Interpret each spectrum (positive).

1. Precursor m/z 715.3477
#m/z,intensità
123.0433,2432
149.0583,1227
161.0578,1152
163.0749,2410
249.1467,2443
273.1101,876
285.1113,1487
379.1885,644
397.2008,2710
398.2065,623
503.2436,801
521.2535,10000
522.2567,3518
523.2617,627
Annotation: Ion formula probably C42H51O10+. Retention time: 9.7 min.
Assigned peaks: 123.0433 = C7H7O2+ | 149.0583 = C9H9O2+ | 161.0578 = C10H9O2+ | 163.0749 = C10H11O2+ | 249.1467 = C15H21O3+ | 273.1101 = C16H17O4+ | 285.1113 = C17H17O4+ | 379.1885 = C24H27O4+ | 397.2008 = C24H29O5+ | 503.2436 = C31H35O6+ | 521.2535 = C31H37O7+

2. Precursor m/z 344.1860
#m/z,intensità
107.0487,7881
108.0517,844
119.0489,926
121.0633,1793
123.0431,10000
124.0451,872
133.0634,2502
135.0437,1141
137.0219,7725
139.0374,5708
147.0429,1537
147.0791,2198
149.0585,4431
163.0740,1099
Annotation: Ion formula probably C20H26NO4+. Retention time: 7.1 min.
Assigned peaks: 107.0487 = C7H7O+ | 119.0489 = C8H7O+ | 121.0633 = C8H9O+ | 123.0431 = C7H7O2+ | 133.0634 = C9H9O+ | 135.0437 = C8H7O2+ | 137.0219 = C7H5O3+ | 139.0374 = C7H7O3+ | 147.0429 = C9H7O2+ | 147.0791 = C10H11O+ | 149.0585 = C9H9O2+ | 163.0740 = C10H11O2+

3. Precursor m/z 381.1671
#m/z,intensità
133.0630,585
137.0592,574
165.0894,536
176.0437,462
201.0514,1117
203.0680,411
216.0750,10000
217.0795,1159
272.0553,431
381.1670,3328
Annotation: Tentatively C=CCc1cc(OC)c(OC(C)Cc2ccc(O)c(OC)c2)c(OC)c1 or a related isomer (C21H26O5, [M+Na]+). Retention time: 6.7 min.
Assigned peaks: 133.0630 = C9H9O+ | 137.0592 = C8H9O2+ | 165.0894 = C10H13O2+ | 201.0514 = C10H10NaO3+ | 216.0750 = C11H13NaO3+• | 381.1670 = C21H26NaO5+ (precursor)
Structure candidates for C21H26O5 [M+Na]+, most likely first: C=CCc1cc(OC)c(OC(C)Cc2ccc(O)c(OC)c2)c(OC)c1 (40%) | C=CCc1cc(OC)c(OC(C)C(O)c2cccc(OC)c2)c(OC)c1 (in silico) (5%) | not listed (55%)

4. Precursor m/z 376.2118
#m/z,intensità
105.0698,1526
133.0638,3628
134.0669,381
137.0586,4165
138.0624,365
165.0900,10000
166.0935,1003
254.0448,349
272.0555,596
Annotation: [M+NH4]+ of C21H26O5; best candidate, uncertain: C=CCc1cc(OC)c(OC(C)Cc2ccc(O)c(OC)c2)c(OC)c1. Retention time: 6.8 min.
Assigned peaks: 105.0698 = C8H9+ | 133.0638 = C9H9O+ | 137.0586 = C8H9O2+ | 165.0900 = C10H13O2+
Structure candidates for C21H26O5 [M+NH4]+, most likely first: C=CCc1cc(OC)c(OC(C)Cc2ccc(O)c(OC)c2)c(OC)c1 (65%) | not listed (35%)

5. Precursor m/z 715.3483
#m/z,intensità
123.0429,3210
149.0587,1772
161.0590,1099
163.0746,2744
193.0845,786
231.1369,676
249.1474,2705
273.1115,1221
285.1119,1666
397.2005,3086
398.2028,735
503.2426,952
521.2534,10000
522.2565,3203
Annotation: Ion formula probably C42H51O10+. Retention time: 7.9 min.
Assigned peaks: 123.0429 = C7H7O2+ | 149.0587 = C9H9O2+ | 161.0590 = C10H9O2+ | 163.0746 = C10H11O2+ | 193.0845 = C11H13O3+ | 231.1369 = C15H19O2+ | 249.1474 = C15H21O3+ | 273.1115 = C16H17O4+ | 285.1119 = C17H17O4+ | 397.2005 = C24H29O5+ | 503.2426 = C31H35O6+ | 521.2534 = C31H37O7+

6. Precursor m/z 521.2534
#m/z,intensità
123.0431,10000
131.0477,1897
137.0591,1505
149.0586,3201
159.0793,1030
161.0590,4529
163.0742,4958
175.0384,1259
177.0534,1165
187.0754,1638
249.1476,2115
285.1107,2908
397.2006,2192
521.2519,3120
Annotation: Ion formula probably C31H37O7+. Retention time: 8.0 min.
Assigned peaks: 123.0431 = C7H7O2+ | 131.0477 = C9H7O+ | 137.0591 = C8H9O2+ | 149.0586 = C9H9O2+ | 159.0793 = C11H11O+ | 161.0590 = C10H9O2+ | 163.0742 = C10H11O2+ | 175.0384 = C10H7O3+ | 177.0534 = C10H9O3+ | 187.0754 = C12H11O2+ | 249.1476 = C15H21O3+ | 285.1107 = C17H17O4+ | 397.2006 = C24H29O5+ | 521.2519 = C31H37O7+ (precursor)

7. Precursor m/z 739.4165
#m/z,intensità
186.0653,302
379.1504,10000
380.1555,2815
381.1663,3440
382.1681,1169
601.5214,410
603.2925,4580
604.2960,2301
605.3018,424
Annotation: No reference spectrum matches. Tentative formulas, best first: C44H60NaO8+ (score 0.09, explains 95%). Retention time: 10.6 min.

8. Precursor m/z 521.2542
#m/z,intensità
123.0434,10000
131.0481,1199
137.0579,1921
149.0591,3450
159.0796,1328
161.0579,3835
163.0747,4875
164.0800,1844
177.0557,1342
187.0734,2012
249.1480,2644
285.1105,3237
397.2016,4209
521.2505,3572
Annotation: Ion formula probably C31H37O7+. Retention time: 9.7 min.
Assigned peaks: 123.0434 = C7H7O2+ | 131.0481 = C9H7O+ | 137.0579 = C8H9O2+ | 149.0591 = C9H9O2+ | 159.0796 = C11H11O+ | 161.0579 = C10H9O2+ | 163.0747 = C10H11O2+ | 187.0734 = C12H11O2+ | 249.1480 = C15H21O3+ | 285.1105 = C17H17O4+ | 397.2016 = C24H29O5+ | 521.2505 = C31H37O7+ (precursor)

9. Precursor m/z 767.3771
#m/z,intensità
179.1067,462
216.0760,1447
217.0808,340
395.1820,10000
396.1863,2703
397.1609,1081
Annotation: Tentatively C=CCc1cc(OC)c(OC(C)Cc2ccc(OC)c(OC)c2)c(OC)c1 or a related isomer (C22H28O5, [2M+Na]+). Likely class: Benzene and substituted derivatives. Another ion of the same compound would help confirm this. Retention time: 7.2 min.
Assigned peaks: 179.1067 = C11H15O2+

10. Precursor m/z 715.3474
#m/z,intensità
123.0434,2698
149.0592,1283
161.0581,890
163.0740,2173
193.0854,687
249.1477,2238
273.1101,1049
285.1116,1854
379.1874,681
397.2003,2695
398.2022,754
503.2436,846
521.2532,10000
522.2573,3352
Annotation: Ion formula probably C42H51O10+. Retention time: 8.6 min.
Assigned peaks: 123.0434 = C7H7O2+ | 149.0592 = C9H9O2+ | 161.0581 = C10H9O2+ | 163.0740 = C10H11O2+ | 193.0854 = C11H13O3+ | 249.1477 = C15H21O3+ | 273.1101 = C16H17O4+ | 285.1116 = C17H17O4+ | 379.1874 = C24H27O4+ | 397.2003 = C24H29O5+ | 503.2436 = C31H35O6+ | 521.2532 = C31H37O7+

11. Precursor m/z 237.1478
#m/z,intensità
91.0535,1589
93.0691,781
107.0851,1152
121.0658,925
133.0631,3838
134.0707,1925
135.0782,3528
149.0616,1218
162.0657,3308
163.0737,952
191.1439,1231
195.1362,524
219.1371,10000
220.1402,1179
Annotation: Likely formula C14H20O3 ([M+H]+, ion C14H21O3+). Retention time: 10.1 min.
Assigned peaks: 91.0535 = C7H7+ | 93.0691 = C7H9+ | 107.0851 = C8H11+ | 133.0631 = C9H9O+ | 134.0707 = C9H10O+• | 162.0657 = C10H10O2+• | 163.0737 = C10H11O2+ loss of C4H10O | 195.1362 = C12H19O2+ loss of C2H2O | 219.1371 = C14H19O2+ loss of H2O

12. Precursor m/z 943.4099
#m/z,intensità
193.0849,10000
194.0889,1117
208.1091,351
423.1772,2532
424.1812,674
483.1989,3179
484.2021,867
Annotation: [2M+Na]+ of C25H32O8; best candidate, uncertain: C=CCc1cc(OC)c(OC(C)C(OC(C)=O)c2cc(OC)c(OC)c(OC)c2)c(OC)c1. Another ion of the same compound would help confirm this. Retention time: 7.0 min.
Assigned peaks: 193.0849 = C11H13O3+

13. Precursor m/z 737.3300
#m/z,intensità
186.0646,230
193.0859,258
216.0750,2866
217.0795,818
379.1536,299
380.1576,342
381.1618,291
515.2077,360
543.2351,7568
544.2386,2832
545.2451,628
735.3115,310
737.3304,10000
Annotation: Likely formula C42H50O10 ([M+Na]+, ion C42H50NaO10+). Retention time: 8.0 min.
Assigned peaks: 216.0750 = C11H13NaO3+• | 515.2077 = C31H31O7+ | 545.2451 = C31H38NaO7+ | 737.3304 = C42H50NaO10+ (precursor)

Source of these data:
Source given for the study: food metagenome
Mass spectrometer: maXis
Method: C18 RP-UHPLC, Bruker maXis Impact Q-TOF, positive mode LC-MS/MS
Extract: ethanol
Material: food and beverage
Title: Global Foodomics dataset 3500
